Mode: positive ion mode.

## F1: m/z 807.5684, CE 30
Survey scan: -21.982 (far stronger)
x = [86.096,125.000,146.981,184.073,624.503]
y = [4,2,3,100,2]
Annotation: Ion formula probably C44H82NNaO8P+. Likely class: Glycerophospholipids. The selected precursor is its M+1 isotope peak. Confidence 0.84. tR 11.9 min.

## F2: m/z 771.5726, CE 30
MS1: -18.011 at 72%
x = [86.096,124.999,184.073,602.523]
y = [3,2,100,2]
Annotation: [M+H]+ of C43H80NO8P; a weak lead is PE-NMe2(18:2(9Z,12Z)/18:1(9Z)), CCCCCC=CCC=CCCCCCCCC(=O)OCC(COP(=O)(O)OCCN(C)C)OC(=O)CCCCCCCC=CCCCCCCCC or something close to it. Likely class: Glycerophospholipids. The selected precursor is its M+1 isotope peak. Confidence 0.52. tR 12.0 min.

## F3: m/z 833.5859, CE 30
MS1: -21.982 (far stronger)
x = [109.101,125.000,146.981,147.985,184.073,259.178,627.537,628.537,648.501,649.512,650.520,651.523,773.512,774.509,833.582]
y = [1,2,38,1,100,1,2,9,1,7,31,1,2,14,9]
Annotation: Composition C46H84NNaO8P+; not identified further. Likely class: Glycerophospholipids. The selected precursor is its M+1 isotope peak. Confidence 0.95. tR 11.9 min.

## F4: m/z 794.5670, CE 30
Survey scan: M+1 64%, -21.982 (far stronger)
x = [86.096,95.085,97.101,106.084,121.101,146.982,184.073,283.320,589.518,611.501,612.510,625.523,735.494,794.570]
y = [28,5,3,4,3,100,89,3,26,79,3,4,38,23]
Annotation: Ion formula probably C43H82NNaO8P+. Likely class: Glycerophospholipids. Confidence 0.67. tR 12.0 min.
Assigned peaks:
  m/z 86.096 C5H12N+
  m/z 95.085 C7H11+
  m/z 146.982 C2H5NaO4P+
  m/z 589.518 C38H69O4+
  m/z 735.494 C40H73NaO8P+ loss of C3H9N
  m/z 794.570 C43H82NNaO8P+ precursor

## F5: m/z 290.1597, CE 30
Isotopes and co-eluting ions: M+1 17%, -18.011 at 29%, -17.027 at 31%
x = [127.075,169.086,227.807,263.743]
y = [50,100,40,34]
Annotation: Ion formula probably C13H24NO6+. Confidence 0.85. tR 11.9 min.
Assigned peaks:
  m/z 127.075 C7H11O2+
  m/z 169.086 C9H13O3+

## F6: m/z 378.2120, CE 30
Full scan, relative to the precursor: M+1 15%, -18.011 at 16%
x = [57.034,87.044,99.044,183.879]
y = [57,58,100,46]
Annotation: Ion formula probably C17H32NO8+. A better scan would help confirm this. Confidence 0.89. tR 11.9 min.
Assigned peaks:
  m/z 57.034 C3H5O+
  m/z 87.044 C4H7O2+
  m/z 99.044 C5H7O2+

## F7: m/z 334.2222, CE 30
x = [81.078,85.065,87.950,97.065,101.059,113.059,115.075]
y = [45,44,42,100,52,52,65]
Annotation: Ion formula probably C16H32NO6+. Confidence 0.89. The spectrum may be mixed. tR 11.9 min.
Assigned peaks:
  m/z 85.065 C5H9O+
  m/z 97.065 C6H9O+
  m/z 101.059 C5H9O2+
  m/z 113.059 C6H9O2+
  m/z 115.075 C6H11O2+

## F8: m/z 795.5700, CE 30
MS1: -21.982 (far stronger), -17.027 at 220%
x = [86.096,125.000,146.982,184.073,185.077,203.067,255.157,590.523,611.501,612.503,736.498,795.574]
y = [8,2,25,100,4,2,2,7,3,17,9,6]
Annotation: Ion formula probably C43H82NNaO8P+. Likely class: Glycerophospholipids. The selected precursor is its M+1 isotope peak. Confidence 0.73. tR 11.9 min.

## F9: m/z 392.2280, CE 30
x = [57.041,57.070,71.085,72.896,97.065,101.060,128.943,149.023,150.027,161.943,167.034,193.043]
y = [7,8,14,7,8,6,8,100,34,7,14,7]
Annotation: Ion formula probably C18H34NO8+. The call may need more than this one scan. Confidence 0.73. The spectrum may be mixed. tR 12.0 min.
Assigned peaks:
  m/z 57.070 C4H9+
  m/z 71.085 C5H11+
  m/z 97.065 C6H9O+
  m/z 101.060 C5H9O2+
  m/z 149.023 C8H5O3+
  m/z 167.034 C8H7O4+

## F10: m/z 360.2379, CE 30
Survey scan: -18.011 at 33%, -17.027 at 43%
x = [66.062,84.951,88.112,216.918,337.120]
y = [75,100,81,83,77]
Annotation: Ion formula probably C18H34NO6+. This ion alone may not settle the call. Much of the strong signal is not assigned to this ion. tR 11.9 min.

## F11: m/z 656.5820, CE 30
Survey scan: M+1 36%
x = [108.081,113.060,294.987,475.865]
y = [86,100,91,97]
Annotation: Ion formula probably C39H78NO6+. A better scan would help confirm this. Much of the strong signal is not assigned to this ion. tR 11.9 min.

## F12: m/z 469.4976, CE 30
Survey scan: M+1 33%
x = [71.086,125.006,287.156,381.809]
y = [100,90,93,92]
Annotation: Ion formula probably C31H65O2+. A better scan would help confirm this. Much of the strong signal is not assigned to this ion. tR 11.9 min.

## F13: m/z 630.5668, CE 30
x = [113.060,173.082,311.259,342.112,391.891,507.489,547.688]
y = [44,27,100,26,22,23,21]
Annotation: Composition C37H76NO6+; not identified further. This ion alone may not settle the call. The spectrum may be mixed. tR 12.0 min.

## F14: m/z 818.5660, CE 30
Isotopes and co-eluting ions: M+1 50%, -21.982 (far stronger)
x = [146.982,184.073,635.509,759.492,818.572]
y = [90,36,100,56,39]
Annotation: Ion formula probably C45H82NNaO8P+. Likely class: Glycerophospholipids. Confidence 0.86. tR 11.9 min.
Assigned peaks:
  m/z 146.982 C2H5NaO4P+
  m/z 759.492 C42H73NaO8P+ loss of C3H9N
  m/z 818.572 C45H82NNaO8P+ precursor

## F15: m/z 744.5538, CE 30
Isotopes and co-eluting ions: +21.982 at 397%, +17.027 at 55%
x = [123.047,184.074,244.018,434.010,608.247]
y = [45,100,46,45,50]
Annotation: Ion formula probably C41H79NO8P+. tR 11.9 min.

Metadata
Organism or sample type: Caenorhabditis elegans
MS platform: Thermo Orbitrap ID-X Tribrid
Study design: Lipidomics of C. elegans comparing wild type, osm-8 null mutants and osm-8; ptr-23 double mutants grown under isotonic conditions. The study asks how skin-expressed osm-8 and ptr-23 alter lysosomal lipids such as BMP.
Sample metadata: time: day 1 adult; material: whole worms (day 1 adults); medium: NGM plates with OP50, 51 mM NaCl; genotype: wild type; method: positive mode lipidomics, C18
Title: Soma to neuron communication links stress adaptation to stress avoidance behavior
